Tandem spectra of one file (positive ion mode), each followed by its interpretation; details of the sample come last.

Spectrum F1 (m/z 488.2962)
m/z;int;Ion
136.056;3;
209.120;9;
227.139;4;C14H20NaO+
244.185;4;
263.078;3;
317.113;4;
337.259;3;C17H37O6+
338.250;4;
354.295;4;
412.285;6;
413.268;18;
430.292;11;
431.287;3;
470.289;7;C26H41NNaO5+ (loss of H2O)
488.298;100;precursor
Annotation: Likely glycocholic acid, CC(CCC(=O)NCC(=O)O)C1CCC2C3C(O)CC4CC(O)CCC4(C)C3CC(O)C12C (C26H43NO6, [M+Na]+). This ion alone may not settle the call. Confidence 0.81. RT = 3.0 min

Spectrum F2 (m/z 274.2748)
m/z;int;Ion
106.085;4;C4H12NO2+
195.093;3;
230.244;3;
255.228;3;
256.265;18;C16H34NO+ (loss of H2O)
257.093;3;
257.269;4;
274.276;100;precursor
Annotation: Tentatively Lauryldiethanolamine, CCCCCCCCCCCCN(CCO)CCO or a related isomer (C16H35NO2, [M+H]+). Confidence 0.67. RT = 3.3 min.
Structure candidates for C16H35NO2 [M+H]+, most likely first: Lauryldiethanolamine, CCCCCCCCCCCCN(CCO)CCO (0.33); none of these (0.67)

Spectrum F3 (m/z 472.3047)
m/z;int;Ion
121.099;4;
133.101;3;C10H13+
146.103;4;
201.161;3;
214.166;2;
318.217;3;
321.259;3;
339.285;2;
381.308;3;C25H42NaO+ (loss of CHNO4)
397.276;8;C26H37O3+ (loss of H6NNaO2)
398.283;4;
414.301;7;
415.302;5;
416.306;3;
454.295;11;C26H41NNaO4+ (loss of H2O)
455.277;3;C26H40NaO5+ (loss of NH3)
470.289;13;
472.303;100;precursor
Annotation: Ion formula probably C26H43NNaO5+. Class: Steroids and steroid derivatives. Confidence 0.58. RT = 3.4 min

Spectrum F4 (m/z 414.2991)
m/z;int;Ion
135.119;12;
159.114;15;
161.133;13;C12H17+
169.109;11;
173.127;24;
211.145;12;
215.177;30;C16H23+
227.191;15;
229.166;20;
265.203;12;
292.188;16;C17H26NO3+
304.191;12;C18H26NO3+
306.201;17;
321.257;70;C24H33+ (loss of C2H7NO3)
322.258;26;
339.271;100;C24H35O+ (loss of C2H5NO2)
340.266;31;C23H34NO+ (loss of C3H6O2)
414.297;82;precursor
Annotation: Ion formula probably C26H40NO3+. Confidence 0.79. RT = 3.5 min.
Structure candidates for C26H41NO4 [M+H-H2O]+, most likely first: CC(CCC(=O)NCC(=O)O)C1CCC2C3CC=C4CC(O)CCC4(C)C3CCC12C (0.23); none of these (0.77)

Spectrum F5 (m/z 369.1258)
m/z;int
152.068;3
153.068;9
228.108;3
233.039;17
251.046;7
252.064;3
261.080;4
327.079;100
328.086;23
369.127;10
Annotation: Losses from the precursor: C3H6 to 327.079. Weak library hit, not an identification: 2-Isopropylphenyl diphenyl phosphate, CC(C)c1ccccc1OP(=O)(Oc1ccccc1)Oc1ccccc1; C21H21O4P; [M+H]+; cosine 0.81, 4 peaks. RT = 4.8 min

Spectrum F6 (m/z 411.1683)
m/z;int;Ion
131.053;3;
152.060;4;
233.037;10;C12H10O3P+
327.080;100;C18H16O4P+ (loss of C6H12)
328.087;20;
344.889;4;
369.130;20;
370.117;4;
409.305;4;
Annotation: Ion C24H28O4P+, likely [M+H]+ of C24H27O4P; structure open. Confidence 0.98. RT = 5.3 min.
Structure candidates for C24H27O4P [M+H]+, most likely first: Bis(2-isopropylphenyl) phenyl phosphate, CC(C)c1ccccc1OP(=O)(Oc1ccccc1)Oc1ccccc1C(C)C (0.18); none of these (0.82)

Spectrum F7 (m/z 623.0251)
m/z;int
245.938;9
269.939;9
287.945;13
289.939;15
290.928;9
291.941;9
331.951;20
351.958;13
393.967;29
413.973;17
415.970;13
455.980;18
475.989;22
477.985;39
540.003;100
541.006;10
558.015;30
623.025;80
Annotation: Reads as inorganic or metal-containing ion. Confidence 0.80. RT = 10.0 min

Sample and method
Mass spectrometer: microTOF LC
Preparation in this study: Culture extracts diluted 1:10 and analysed by microTOF LC-MS; media controls diluted 1:10 or 1:100.
Study design: Extracts of Streptomyces sp. QL37 wild type, lug gene mutants and strains with lug genes expressed from an ermE promoter were grown on MM and R5 media and analysed alongside media controls and a lugdunomycin standard. The design tests the role of lug genes in lugdunomycin production.
Run type: medium control
Medium: R5 medium
Dataset: Streptomyces species QL37 standards
Keywords: standards, pure compounds
